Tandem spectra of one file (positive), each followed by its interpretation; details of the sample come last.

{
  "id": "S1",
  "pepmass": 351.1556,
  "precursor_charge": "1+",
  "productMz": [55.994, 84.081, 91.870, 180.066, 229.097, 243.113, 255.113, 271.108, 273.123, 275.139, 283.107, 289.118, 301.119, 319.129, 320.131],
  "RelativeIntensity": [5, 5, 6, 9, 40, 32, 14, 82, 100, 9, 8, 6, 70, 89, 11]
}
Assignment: Ion C17H23N2O6+, likely [M+H]+ of C17H22N2O6; structure open. RT 2.7 min.
Assigned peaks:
  319.129 C16H19N2O5+ (loss of CH4O)
  301.119 C16H17N2O4+ (loss of CH6O2)
  289.118 C15H17N2O4+ (loss of C2H6O2)
  283.107 C16H15N2O3+ (loss of CH8O3)
  275.139 C15H19N2O3+ (loss of C2H4O3)
  273.123 C15H17N2O3+ (loss of C2H6O3)
  271.108 C15H15N2O3+ (loss of C2H8O3)
  255.113 C15H15N2O2+ (loss of C2H8O4)
  243.113 C14H15N2O2+
  229.097 C13H13N2O2+
  180.066 C9H10NO3+
  84.081 C5H10N+

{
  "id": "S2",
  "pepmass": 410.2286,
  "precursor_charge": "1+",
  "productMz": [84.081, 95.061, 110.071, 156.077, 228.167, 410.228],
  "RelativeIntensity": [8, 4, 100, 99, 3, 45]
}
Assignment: Best ion formula, uncertain: C20H32N3O6+. Likely class: Carboxylic acids and derivatives. RT 2.9 min.
Assigned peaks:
  410.228 C20H32N3O6+ (precursor)
  156.077 C6H10N3O2+
  110.071 C5H8N3+
  95.061 C5H7N2+
  84.081 C5H10N+

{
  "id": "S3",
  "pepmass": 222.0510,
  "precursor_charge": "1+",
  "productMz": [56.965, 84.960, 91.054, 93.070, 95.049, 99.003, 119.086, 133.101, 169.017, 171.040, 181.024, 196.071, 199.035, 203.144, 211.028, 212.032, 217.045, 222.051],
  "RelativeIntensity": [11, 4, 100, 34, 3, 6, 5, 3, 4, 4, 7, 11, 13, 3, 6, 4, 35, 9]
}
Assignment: By mass alone: 91.054 C7H7+. Possible markers: 91.054 (benzyl or tropylium). RT 2.9 min.

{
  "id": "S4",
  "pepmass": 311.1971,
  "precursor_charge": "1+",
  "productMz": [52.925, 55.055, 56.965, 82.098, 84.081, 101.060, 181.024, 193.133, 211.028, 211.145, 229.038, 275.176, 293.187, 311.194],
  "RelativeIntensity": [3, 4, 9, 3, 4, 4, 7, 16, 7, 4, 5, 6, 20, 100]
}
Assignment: Precursor loses H2O to 293.187, 2 H2O to 275.176. By mass alone: 101.060 C5H9O2+, 84.081 C5H10N+. Possible markers: 84.081 (lysine or pipecolate immonium). RT 2.9 min.

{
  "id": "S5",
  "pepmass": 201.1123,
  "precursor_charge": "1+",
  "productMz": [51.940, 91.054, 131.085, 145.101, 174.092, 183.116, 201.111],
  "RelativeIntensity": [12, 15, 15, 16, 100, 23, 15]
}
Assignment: The ion is C10H17O4+. May be an in-source fragment. Some main peaks are unassigned, so the spectrum may be mixed. RT 3.0 min.

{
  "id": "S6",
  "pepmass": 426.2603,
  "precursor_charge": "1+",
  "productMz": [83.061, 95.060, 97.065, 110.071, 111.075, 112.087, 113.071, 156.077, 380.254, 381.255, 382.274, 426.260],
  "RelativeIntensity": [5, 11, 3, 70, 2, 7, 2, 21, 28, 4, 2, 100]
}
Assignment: Ion C21H36N3O6+, likely [M+H]+ of C21H35N3O6; structure open. Likely class: Carboxylic acids and derivatives. RT 3.0 min.
Assigned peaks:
  426.260 C21H36N3O6+ (precursor)
  380.254 C20H34N3O4+ (loss of CH2O2)
  156.077 C6H10N3O2+
  112.087 C5H10N3+
  110.071 C5H8N3+
  95.060 C5H7N2+
  83.061 C4H7N2+

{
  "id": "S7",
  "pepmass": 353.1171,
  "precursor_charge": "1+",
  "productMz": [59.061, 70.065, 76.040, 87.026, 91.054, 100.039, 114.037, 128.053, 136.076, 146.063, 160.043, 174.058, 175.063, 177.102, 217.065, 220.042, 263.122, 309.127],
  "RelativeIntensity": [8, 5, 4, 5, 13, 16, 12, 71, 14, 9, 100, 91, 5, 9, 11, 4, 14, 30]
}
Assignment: Tentatively Benzylpenicilloic acid, CC1(C)SC(C(NC(=O)Cc2ccccc2)C(=O)O)NC1C(=O)O (C16H20N2O5S, [M+H]+). Likely class: Carboxylic acids and derivatives. RT 3.0 min.
Assigned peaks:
  309.127 C15H21N2O3S+ (loss of CO2)
  263.122 C14H19N2OS+ (loss of C2H2O4)
  220.042 C11H10NO2S+
  217.065 C8H13N2O3S+
  177.102 C10H13N2O+
  174.058 C7H12NO2S+
  160.043 C6H10NO2S+
  146.063 C6H12NOS+
  136.076 C8H10NO+
  128.053 C6H10NS+
  114.037 C5H8NS+
  100.039 C4H6NO2+
  91.054 C7H7+
  87.026 C4H7S+
  70.065 C4H8N+
  59.061 C2H7N2+
Candidates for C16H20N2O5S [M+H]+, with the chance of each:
  Benzylpenicilloic acid, CC1(C)SC(C(NC(=O)Cc2ccccc2)C(=O)O)NC1C(=O)O, p=0.70
  CC1(C)C(C(=O)O)N2C(=O)C(NC(=O)Cc3ccccc3)C2[SH]1O, p=0.07
  other, p=0.23

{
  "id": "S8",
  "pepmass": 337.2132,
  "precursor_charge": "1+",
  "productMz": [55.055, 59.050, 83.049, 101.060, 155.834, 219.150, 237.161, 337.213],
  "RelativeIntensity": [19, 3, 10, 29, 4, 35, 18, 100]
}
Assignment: By mass alone: 101.060 C5H9O2+, 83.049 C5H7O+, 55.055 C4H7+. RT 3.0 min.

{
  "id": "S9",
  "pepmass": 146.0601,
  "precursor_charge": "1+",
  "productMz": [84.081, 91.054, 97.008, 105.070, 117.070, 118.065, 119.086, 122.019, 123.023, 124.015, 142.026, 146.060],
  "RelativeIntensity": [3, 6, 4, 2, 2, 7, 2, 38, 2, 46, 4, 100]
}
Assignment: The ion is C9H8NO+. RT 3.0 min.

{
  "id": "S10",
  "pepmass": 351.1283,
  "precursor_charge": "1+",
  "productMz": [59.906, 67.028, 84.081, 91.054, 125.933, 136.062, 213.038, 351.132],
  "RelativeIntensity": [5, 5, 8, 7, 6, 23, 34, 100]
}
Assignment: By mass alone: 136.062 C5H6N5+, 91.054 C7H7+, 84.081 C5H10N+. Possible markers: 136.062 (protonated adenine), 91.054 (benzyl or tropylium), 84.081 (lysine or pipecolate immonium). RT 3.1 min.

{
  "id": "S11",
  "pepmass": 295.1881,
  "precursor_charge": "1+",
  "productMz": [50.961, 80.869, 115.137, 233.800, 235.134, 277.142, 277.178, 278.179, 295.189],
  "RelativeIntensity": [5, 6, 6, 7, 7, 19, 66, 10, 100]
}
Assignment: Precursor loses H2O to 277.178. Ranked ion formulas (unconfirmed): C15H28NaO4+ (29% of fragment height). RT 3.1 min.

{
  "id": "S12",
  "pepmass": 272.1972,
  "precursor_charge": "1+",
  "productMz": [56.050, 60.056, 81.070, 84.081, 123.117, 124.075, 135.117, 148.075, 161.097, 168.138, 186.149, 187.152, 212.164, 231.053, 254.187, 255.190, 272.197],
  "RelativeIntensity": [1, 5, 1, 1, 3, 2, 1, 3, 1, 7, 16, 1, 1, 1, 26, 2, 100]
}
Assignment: Precursor loses H2O to 254.187. Ranked ion formulas (unconfirmed): C13H26N3O3+ (80% of fragment height). The first would be C13H25N3O3 as [M+H]+. Under C13H26N3O3+: fragments: 254.187 C13H24N3O2+, 212.164 C12H22NO2+, 186.149 C10H20NO2+, 168.138 C10H18NO+, 161.097 C11H13O+, 148.075 C9H10NO+, 124.075 C7H10NO+, 123.117 C9H15+, 84.081 C5H10N+. RT 3.2 min.

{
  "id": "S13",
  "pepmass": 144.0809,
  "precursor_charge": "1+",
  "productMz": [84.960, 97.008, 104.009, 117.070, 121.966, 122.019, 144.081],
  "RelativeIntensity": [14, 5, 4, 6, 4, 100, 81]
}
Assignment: The ion is C10H10N+. May be an in-source fragment. Some main peaks are unassigned, so the spectrum may be mixed. RT 3.3 min.

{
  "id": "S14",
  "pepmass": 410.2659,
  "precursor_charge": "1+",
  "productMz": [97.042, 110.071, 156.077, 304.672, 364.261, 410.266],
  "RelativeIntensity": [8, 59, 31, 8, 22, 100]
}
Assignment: Ion C21H36N3O5+, likely [M+H]+ of C21H35N3O5; structure open. Likely class: Carboxylic acids and derivatives. RT 3.3 min.
Assigned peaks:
  410.266 C21H36N3O5+ (precursor)
  156.077 C6H10N3O2+
  110.071 C5H8N3+
Candidates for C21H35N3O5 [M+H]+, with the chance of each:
  O=C(O)CCCCCCCCCCCCCC(=O)NC(Cc1cnc[nH]1)C(=O)O (in silico), p=0.20
  other, p=0.80

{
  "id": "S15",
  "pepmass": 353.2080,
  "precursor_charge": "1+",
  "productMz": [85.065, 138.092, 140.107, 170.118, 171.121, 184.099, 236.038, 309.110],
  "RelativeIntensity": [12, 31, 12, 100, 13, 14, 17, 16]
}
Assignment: By mass alone: 170.118 C9H16NO2+, 140.107 C8H14NO+, 138.092 C8H12NO+, 85.065 C5H9O+. Ranked ion formulas (unconfirmed): C18H29N2O5+ (59% of fragment height). RT 3.4 min.

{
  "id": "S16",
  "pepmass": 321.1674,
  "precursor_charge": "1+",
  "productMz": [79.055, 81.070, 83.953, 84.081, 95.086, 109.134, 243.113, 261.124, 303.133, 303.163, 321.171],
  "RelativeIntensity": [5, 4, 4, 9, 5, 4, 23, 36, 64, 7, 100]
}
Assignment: By mass alone: 95.086 C7H11+, 84.081 C5H10N+, 81.070 C6H9+, 79.055 C6H7+. RT 3.4 min.

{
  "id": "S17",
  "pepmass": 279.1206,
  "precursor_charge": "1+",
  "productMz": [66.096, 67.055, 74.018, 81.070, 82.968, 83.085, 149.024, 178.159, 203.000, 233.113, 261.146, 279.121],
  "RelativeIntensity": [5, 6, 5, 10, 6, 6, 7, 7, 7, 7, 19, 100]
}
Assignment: Best ion formula, uncertain: C13H20NaO5+. This ion alone may not settle the call. RT 3.4 min.

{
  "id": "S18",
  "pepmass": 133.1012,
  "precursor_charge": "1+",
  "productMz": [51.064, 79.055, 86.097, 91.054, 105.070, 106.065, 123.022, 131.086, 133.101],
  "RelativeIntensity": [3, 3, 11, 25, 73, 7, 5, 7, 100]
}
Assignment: Precursor loses C2H4 to 105.070, C3H6 to 91.054. By mass alone: 131.086 C10H11+, 105.070 C8H9+, 91.054 C7H7+. Possible markers: 91.054 (benzyl or tropylium). RT 3.4 min.

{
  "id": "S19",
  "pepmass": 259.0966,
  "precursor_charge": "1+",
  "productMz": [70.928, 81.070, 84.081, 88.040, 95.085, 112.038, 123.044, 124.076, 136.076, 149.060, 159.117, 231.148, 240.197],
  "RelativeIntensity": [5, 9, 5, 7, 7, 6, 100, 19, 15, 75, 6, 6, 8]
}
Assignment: Ion C15H15O4+, likely [M+H]+ of C15H14O4; structure open. RT 3.4 min.
Assigned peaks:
  159.117 C12H15+ (loss of C3O4)
  149.060 C9H9O2+
  123.044 C7H7O2+
  95.085 C7H11+
  81.070 C6H9+
Candidates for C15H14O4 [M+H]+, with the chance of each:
  Demethylvestitol, Oc1ccc(C2COc3cc(O)ccc3C2)c(O)c1, p=0.30
  other, p=0.70

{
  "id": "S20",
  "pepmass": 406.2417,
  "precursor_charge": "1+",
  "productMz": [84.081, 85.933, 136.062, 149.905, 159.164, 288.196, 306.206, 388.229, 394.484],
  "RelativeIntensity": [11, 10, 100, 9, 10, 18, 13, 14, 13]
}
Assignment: By mass alone: 136.062 C5H6N5+, 84.081 C5H10N+. Possible markers: 136.062 (protonated adenine). RT 3.5 min.

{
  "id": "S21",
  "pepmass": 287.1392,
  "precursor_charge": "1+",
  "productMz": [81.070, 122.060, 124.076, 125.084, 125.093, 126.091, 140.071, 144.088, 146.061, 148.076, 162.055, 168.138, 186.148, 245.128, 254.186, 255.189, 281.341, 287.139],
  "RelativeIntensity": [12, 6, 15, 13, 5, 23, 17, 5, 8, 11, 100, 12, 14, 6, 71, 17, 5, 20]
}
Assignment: Ion C16H19N2O3+, likely [M+H]+ of C16H18N2O3; structure open. RT 3.5 min.
Assigned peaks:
  287.139 C16H19N2O3+ (precursor)
  245.128 C14H17N2O2+ (loss of C2H2O)
  162.055 C9H8NO2+
  148.076 C9H10NO+
  146.061 C9H8NO+
  140.071 C7H10NO2+
  126.091 C7H12NO+
  124.076 C7H10NO+
  122.060 C7H8NO+
  81.070 C6H9+

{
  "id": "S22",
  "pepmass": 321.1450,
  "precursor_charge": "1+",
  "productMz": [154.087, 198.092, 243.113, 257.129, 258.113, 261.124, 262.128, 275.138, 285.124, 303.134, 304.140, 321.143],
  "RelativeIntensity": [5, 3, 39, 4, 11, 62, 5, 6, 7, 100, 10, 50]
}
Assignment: Ion C16H21N2O5+, likely [M+H]+ of C16H20N2O5; structure open. RT 3.6 min.
Assigned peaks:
  321.143 C16H21N2O5+ (precursor)
  303.134 C16H19N2O4+ (loss of H2O)
  285.124 C16H17N2O3+ (loss of 2 H2O)
  261.124 C14H17N2O3+ (loss of C2H4O2)
  258.113 C15H16NO3+ (loss of CH5NO2)
  257.129 C15H17N2O2+ (loss of CH2O2 + H2O)
  243.113 C14H15N2O2+ (loss of C2H6O3)
  154.087 C8H12NO2+

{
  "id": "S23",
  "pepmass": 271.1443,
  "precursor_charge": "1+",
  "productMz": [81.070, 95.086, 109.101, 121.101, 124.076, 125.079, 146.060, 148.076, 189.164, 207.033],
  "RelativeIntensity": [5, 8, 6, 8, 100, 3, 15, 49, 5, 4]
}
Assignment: Best ion formula, uncertain: C16H19N2O2+. RT 3.6 min.
Assigned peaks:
  148.076 C9H10NO+
  146.060 C9H8NO+
  124.076 C7H10NO+
  121.101 C9H13+
  109.101 C8H13+
  95.086 C7H11+
  81.070 C6H9+

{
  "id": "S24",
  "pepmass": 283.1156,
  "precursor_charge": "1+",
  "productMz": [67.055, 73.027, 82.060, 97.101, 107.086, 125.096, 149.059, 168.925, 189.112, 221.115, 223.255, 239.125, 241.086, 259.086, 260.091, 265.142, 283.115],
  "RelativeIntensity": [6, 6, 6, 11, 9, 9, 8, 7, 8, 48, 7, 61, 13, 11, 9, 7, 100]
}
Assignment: Precursor loses CO2 to 239.125. By mass alone: 125.096 C8H13O+, 107.086 C8H11+, 97.101 C7H13+. RT 3.6 min.

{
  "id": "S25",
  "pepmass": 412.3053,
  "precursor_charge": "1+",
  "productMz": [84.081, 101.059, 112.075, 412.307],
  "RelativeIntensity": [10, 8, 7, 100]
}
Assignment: Best ion formula, uncertain: C23H42NO5+. A better scan would help confirm this. RT 3.7 min.
Assigned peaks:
  412.307 C23H42NO5+ (precursor)
  112.075 C6H10NO+
  101.059 C5H9O2+
  84.081 C5H10N+

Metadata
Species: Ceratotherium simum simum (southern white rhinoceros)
Instrument: Q Exactive
Study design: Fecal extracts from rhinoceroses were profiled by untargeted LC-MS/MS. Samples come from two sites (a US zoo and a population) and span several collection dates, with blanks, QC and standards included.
Run details: health: healthy; setting: zoo; material: feces; extract: methanol-water (1:1); sex: female; latitude and longitude as deposited: 32.88 N, 117.23 W; method: C18 reverse phase, positive ESI, Q Exactive
Title: SD Zoo - Rhino fecal samples 2019
